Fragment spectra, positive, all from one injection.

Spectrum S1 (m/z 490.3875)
MAJOR, over 25%: 473.3610 [C30H49O4+ loss of NH3]. MINOR, up to 25%: 109.0995, 135.1181, 163.1099, 181.1182, 203.1831, 295.1741, 400.2854, 437.3426, 455.3091, 455.3454, 456.3542, 457.3597, 471.3421, 472.3515, 472.3572, 473.4367, 474.3627.
ID: Likely formula C30H48O4 ([M+NH4]+, ion C30H52NO4+). This scan alone may not settle the call. Observed at 283 s.

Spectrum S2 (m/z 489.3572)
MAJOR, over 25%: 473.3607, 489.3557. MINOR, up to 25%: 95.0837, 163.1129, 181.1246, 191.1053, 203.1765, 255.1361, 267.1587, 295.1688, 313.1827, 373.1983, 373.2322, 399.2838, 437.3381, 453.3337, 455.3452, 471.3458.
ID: Composition C30H49O5+; not identified further. Observed at 279 s.

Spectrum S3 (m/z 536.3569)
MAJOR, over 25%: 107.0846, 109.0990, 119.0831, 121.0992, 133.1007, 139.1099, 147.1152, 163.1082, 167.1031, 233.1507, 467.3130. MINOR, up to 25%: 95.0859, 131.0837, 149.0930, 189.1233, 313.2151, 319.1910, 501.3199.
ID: Best ion formula, uncertain: C30H50NO7+. This scan alone may not settle the call. Some main peaks are unassigned, so the spectrum may be mixed. Observed at 291 s.

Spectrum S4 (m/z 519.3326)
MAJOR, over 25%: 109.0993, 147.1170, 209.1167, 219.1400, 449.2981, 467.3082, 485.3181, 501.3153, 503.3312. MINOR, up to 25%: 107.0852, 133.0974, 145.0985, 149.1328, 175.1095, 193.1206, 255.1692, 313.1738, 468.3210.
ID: Fragments with one fitting formula: 149.1328 C11H17+, 147.1170 C11H15+, 107.0852 C8H11+. No formula scored well. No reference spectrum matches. Observed at 301 s.

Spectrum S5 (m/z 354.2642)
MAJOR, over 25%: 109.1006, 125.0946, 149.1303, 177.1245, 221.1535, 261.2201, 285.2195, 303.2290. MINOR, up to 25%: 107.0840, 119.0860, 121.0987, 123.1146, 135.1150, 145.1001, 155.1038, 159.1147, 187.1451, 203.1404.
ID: Likely formula C20H32O4 ([M+NH4]+, ion C20H36NO4+). Observed at 289 s.

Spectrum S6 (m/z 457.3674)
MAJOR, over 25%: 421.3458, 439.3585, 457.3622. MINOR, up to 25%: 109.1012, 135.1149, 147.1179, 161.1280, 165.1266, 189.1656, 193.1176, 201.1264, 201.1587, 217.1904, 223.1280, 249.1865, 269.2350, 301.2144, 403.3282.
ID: Precursor loses 2 H2O to 421.3458. Fragments with one fitting formula: 161.1280 C7H17N2O2+, 109.1012 C8H13+. No formula scored well. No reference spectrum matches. Observed at 300 s.

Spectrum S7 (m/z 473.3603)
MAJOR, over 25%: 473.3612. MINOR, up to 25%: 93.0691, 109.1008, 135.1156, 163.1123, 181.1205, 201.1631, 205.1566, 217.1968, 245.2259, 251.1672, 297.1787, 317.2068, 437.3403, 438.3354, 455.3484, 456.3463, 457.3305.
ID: Best ion formula, uncertain: C28H50NaO4+. Observed at 276 s.

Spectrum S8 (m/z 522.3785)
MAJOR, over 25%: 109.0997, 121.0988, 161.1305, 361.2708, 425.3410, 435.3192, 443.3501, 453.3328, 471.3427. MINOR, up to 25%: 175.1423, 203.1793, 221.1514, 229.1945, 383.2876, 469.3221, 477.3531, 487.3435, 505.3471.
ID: Composition C30H52NO6+; not identified further. This scan alone may not settle the call. Observed at 313 s.

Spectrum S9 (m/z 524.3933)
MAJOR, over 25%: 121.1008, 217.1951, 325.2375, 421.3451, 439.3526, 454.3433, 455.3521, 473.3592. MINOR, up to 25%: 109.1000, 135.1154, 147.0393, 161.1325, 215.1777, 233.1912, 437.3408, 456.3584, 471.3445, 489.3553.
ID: Likely formula C30H50O6 ([M+NH4]+, ion C30H54NO6+). Observed at 273 s.

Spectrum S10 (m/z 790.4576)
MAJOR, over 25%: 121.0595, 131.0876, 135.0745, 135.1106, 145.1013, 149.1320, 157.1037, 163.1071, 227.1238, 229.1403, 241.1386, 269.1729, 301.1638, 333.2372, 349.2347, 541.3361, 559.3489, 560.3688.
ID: Fragments with one fitting formula: 163.1071 C6H15N2O3+, 149.1320 C11H17+, 145.1013 C11H13+. No formula scored well. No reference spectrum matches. Observed at 301 s.

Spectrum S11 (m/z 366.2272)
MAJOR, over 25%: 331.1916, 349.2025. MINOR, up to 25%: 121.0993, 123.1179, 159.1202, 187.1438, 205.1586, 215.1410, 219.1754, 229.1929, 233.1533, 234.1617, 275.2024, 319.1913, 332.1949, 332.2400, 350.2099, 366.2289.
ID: Composition C20H32NO5+; not identified further. This scan alone may not settle the call. Observed at 261 s.

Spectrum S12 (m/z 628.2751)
MAJOR, over 25%: 105.0323 [C7H5O+], 293.1548, 309.1467 [C20H21O3+], 351.1578 [C22H23O4+], 369.1667, 551.2258 [C31H35O9+ loss of C2H7NO2]. MINOR, up to 25%: 221.0939, 265.1511, 275.1431 [C20H19O+], 281.1518 [C19H21O2+], 310.1533, 327.1561, 353.1776 [C25H23NO+•], 370.1674, 387.1915, 411.1816, 491.1993, 533.2198.
ID: Best ion formula, uncertain: C33H42NO11+. This ion alone may not settle the call. Observed at 285 s.

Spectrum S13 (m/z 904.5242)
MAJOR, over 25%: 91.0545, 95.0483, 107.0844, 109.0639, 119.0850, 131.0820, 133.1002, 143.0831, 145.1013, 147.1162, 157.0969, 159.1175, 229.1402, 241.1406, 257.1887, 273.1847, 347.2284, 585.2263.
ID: Fragments with one fitting formula: 157.0969 C7H13N2O2+, 147.1162 C11H15+, 145.1013 C11H13+, 119.0850 C9H11+, 91.0545 C7H7+. Often a marker: 91.0545 (benzyl or tropylium); isomers are possible. No formula scored well. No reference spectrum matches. Observed at 275 s.

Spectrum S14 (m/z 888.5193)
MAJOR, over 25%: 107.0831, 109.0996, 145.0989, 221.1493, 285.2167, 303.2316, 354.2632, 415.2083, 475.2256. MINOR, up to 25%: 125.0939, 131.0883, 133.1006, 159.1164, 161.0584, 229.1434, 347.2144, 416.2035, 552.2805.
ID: Fragments with one fitting formula: 159.1164 C12H15+. No formula scored well. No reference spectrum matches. Observed at 295 s.

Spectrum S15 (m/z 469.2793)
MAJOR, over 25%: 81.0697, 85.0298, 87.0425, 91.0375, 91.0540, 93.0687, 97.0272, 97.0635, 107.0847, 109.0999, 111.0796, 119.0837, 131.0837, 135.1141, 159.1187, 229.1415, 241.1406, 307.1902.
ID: Best ion formula, uncertain: C25H41O8+. Observed at 284 s.

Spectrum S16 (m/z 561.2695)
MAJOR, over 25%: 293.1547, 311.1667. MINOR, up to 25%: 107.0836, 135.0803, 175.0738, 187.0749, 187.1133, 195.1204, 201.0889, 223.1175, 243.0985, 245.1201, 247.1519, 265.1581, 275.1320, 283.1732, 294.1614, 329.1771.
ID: Best ion formula, uncertain: C30H41O10+. This scan alone may not settle the call. Observed at 262 s.

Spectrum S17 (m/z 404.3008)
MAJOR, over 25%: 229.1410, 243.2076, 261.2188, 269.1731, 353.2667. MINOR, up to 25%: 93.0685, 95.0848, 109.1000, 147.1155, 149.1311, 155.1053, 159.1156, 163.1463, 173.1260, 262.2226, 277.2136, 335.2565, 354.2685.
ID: Fragments with one fitting formula: 95.0848 C7H11+. No formula scored well. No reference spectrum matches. Observed at 309 s.

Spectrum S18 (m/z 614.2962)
MAJOR, over 25%: 105.0322 [C7H5O+], 249.1618, 267.1720 [C17H24NaO+], 277.1575 [C20H21O+], 295.1676 [C20H23O2+], 313.1786 [C20H25O3+], 355.1889 [C22H27O4+], 537.2428 [C29H38NaO8+ loss of C2H7NO2]. MINOR, up to 25%: 207.1144, 296.1691, 337.1772 [C20H26NaO3+], 356.1892 [C14H30NO9+], 373.1961 [C20H30NaO5+], 397.2014 [C24H29O5+], 415.2073 [C22H32NaO6+ loss of C9H13NO4], 417.2049, 477.2209, 519.2321.
ID: Best ion formula, uncertain: C31H45NNaO10+. This ion alone may not settle the call. Observed at 314 s.

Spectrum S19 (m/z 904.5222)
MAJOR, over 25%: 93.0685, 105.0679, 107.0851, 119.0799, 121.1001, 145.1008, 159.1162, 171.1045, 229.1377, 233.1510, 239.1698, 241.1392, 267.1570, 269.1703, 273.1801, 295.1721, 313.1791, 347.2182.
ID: Best ion formula, uncertain: C45H78NO17+. This scan alone may not settle the call. Observed at 308 s.

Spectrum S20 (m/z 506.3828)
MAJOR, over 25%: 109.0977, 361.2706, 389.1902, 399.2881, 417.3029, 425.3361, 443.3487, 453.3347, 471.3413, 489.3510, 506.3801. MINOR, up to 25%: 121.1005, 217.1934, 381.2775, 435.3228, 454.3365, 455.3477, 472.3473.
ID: Best ion formula, uncertain: C30H52NO5+. This scan alone may not settle the call. Observed at 299 s.

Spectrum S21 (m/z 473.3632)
MAJOR, over 25%: 455.3494 [C30H47O3+ loss of H2O], 473.3620 [C30H49O4+ (precursor)]. MINOR, up to 25%: 107.0861 [C8H11+], 121.0985, 147.1159 [C11H15+], 161.1313 [C12H17+], 175.1458, 179.1417 [C12H19O+], 181.1217 [C11H17O2+], 187.1471 [C14H19+], 189.1638 [C14H21+], 203.1398, 221.1514, 357.1842, 379.3030, 397.3083 [C27H41O2+ loss of C3H8O2], 437.3391 [C30H45O2+ loss of 2 H2O], 439.3551.
ID: Composition C30H49O4+; not identified further. Likely class: Prenol lipids. This scan alone may not settle the call. Observed at 325 s.

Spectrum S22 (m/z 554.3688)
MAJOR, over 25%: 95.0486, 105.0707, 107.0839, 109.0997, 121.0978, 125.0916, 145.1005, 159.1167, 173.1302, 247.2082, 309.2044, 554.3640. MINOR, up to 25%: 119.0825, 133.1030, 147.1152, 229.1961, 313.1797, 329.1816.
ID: Best ion formula, uncertain: C30H52NO8+. Observed at 279 s.

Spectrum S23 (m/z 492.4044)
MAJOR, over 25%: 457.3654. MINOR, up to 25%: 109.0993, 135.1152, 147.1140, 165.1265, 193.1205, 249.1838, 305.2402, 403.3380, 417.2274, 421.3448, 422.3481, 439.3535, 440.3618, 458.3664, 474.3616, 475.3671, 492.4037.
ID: Precursor loses H2O + NH3 to 457.3654. Tentative formulas, best first: C30H54NO4+, score 0.62. The first would be C30H53NO4 as [M+H]+. Under C30H54NO4+: main product ions: 457.3654 C30H49O3+, 421.3448 C30H45O+, 249.1838 C16H25O2+, 165.1265 C11H17O+. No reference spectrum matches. Observed at 289 s.

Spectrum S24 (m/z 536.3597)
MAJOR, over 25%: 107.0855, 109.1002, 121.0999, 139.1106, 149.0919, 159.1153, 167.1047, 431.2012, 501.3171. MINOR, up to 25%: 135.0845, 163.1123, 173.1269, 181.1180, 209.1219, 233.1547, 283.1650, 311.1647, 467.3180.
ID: Best ion formula, uncertain: C30H50NO7+. Observed at 268 s.

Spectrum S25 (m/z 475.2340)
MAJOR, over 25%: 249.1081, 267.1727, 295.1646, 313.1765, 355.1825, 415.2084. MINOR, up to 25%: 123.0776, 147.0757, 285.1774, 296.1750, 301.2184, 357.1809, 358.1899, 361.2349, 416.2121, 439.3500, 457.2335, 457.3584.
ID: Best ion formula, uncertain: C26H35O8+. This scan alone may not settle the call. Some main peaks are unassigned, so the spectrum may be mixed. Observed at 308 s.

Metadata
Organism: Euphorbia segetalis
Acquired on: Maxis II q-TOF
Study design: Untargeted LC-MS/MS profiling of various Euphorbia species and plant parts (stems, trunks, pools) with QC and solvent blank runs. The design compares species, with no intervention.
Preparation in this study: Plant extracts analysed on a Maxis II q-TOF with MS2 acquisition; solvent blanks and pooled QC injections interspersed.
Title: Various plant parts
Repository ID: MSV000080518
